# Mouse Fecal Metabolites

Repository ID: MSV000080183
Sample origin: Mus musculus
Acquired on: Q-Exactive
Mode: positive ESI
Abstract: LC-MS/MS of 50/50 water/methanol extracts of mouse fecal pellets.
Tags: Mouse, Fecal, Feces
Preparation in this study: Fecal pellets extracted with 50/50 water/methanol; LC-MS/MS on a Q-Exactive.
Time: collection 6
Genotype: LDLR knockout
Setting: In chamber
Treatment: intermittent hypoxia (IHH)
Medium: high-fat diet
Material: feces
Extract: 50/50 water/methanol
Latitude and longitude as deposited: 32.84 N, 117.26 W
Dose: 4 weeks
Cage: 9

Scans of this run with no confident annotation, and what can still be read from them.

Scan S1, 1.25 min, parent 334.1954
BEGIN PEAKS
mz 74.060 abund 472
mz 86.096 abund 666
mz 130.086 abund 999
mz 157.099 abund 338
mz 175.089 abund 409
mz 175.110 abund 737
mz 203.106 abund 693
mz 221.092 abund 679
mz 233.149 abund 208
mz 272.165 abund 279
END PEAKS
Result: [M+H]+ of C14H27N3O6; a weak lead is Thr-Thr-Leu, CC(C)CC(NC(=O)C(NC(=O)C(N)C(C)O)C(C)O)C(=O)O or something close to it. Confidence 0.51.
Candidates for C14H27N3O6 [M+H]+, with the chance of each: Thr-Thr-Leu, CC(C)CC(NC(=O)C(NC(=O)C(N)C(C)O)C(C)O)C(=O)O, p=0.19; Thr-Thr-Ile, CCC(C)C(NC(=O)C(NC(=O)C(N)C(C)O)C(C)O)C(=O)O, p=0.07; other, p=0.74
Peaks: 233.149: C10H21N2O4+; 221.092: C11H13N2O3+; 203.106: C13H15O2+; 175.110: C10H13N3+•; 130.086: C6H12NO2+; 86.096: C5H12N+; 74.060: C3H8NO+

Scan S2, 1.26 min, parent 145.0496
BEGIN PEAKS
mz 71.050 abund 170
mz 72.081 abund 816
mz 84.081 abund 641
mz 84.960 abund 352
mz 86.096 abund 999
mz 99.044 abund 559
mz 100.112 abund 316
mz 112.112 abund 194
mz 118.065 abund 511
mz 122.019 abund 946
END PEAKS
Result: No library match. No formula scored well. Neutral losses: CH2O2 to 99.044, C2H2O3 to 71.050. By mass alone: 71.050 C4H7O+.

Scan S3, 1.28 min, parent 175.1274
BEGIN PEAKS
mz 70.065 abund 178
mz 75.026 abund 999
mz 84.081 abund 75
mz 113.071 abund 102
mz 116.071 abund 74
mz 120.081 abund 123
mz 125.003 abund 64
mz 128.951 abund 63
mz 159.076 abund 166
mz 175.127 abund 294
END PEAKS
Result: Best ion formula, uncertain: C8H19N2S+. Confidence 0.72.
Peaks: 175.127: C8H19N2S+ (precursor); 84.081: C5H10N+; 75.026: C3H7S+; 70.065: C4H8N+

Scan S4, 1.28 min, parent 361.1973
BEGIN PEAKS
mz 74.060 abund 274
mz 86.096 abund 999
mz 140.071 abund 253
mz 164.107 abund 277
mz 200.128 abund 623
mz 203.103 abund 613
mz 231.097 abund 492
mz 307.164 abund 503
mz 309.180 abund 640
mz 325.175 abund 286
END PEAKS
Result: Ion C16H29N2O7+, likely [M+H]+ of C16H28N2O7; structure open. Confidence 0.81.
Peaks: 325.175: C16H25N2O5+; 307.164: C16H23N2O4+; 231.097: C9H15N2O5+; 203.103: C8H15N2O4+; 200.128: C10H18NO3+; 164.107: C10H14NO+; 140.071: C7H10NO2+; 86.096: C5H12N+; 74.060: C3H8NO+

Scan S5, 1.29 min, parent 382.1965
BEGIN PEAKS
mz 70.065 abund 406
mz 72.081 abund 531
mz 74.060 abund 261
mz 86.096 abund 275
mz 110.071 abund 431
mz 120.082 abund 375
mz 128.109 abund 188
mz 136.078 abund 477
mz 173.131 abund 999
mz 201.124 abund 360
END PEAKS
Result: Ion formula C18H28N3O6+; adduct and structure open. Confidence 1.00.
Peaks: 201.124: C9H17N2O3+; 110.071: C5H8N3+; 86.096: C5H12N+; 74.060: C3H8NO+; 72.081: C4H10N+; 70.065: C4H8N+

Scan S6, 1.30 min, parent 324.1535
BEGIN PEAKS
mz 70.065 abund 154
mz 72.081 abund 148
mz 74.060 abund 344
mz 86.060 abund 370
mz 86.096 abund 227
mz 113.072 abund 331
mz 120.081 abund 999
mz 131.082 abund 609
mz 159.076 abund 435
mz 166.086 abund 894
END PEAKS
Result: [M+H]+ of C15H21N3O5; a weak lead is Gly-Thr-Phe, CC(O)C(NC(=O)CN)C(=O)NC(Cc1ccccc1)C(=O)O or something close to it. Likely class: Carboxylic acids and derivatives. Confidence 0.63.
Candidates for C15H21N3O5 [M+H]+, with the chance of each: Gly-Thr-Phe, CC(O)C(NC(=O)CN)C(=O)NC(Cc1ccccc1)C(=O)O, p=0.63; Thr-Gly-Phe, CC(O)C(N)C(=O)NCC(=O)NC(Cc1ccccc1)C(=O)O, p=0.05; other, p=0.32
Peaks: 166.086: C9H12NO2+; 159.076: C6H11N2O3+; 131.082: C5H11N2O2+; 120.081: C8H10N+; 86.096: C5H12N+; 86.060: C4H8NO+; 74.060: C3H8NO+; 72.081: C4H10N+; 70.065: C4H8N+

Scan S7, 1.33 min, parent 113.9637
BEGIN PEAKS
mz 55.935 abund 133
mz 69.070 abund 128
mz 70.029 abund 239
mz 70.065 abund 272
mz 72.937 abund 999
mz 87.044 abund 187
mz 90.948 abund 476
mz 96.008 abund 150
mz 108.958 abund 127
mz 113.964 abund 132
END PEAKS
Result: Probably not a sample metabolite as such: iron adduct ion, FeC2H4NO+. Confidence 0.97.

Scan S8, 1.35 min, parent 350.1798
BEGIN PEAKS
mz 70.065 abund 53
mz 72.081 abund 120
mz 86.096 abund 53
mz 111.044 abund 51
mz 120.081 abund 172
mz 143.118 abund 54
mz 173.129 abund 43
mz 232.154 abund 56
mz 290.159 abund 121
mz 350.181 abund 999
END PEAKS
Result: Best ion formula, uncertain: C15H28NO8+. Confidence 0.81.
Peaks: 350.181: C15H28NO8+ (precursor); 290.159: C13H24NO6+; 232.154: C11H22NO4+; 120.081: C8H10N+; 111.044: C6H7O2+; 86.096: C5H12N+; 72.081: C4H10N+; 70.065: C4H8N+
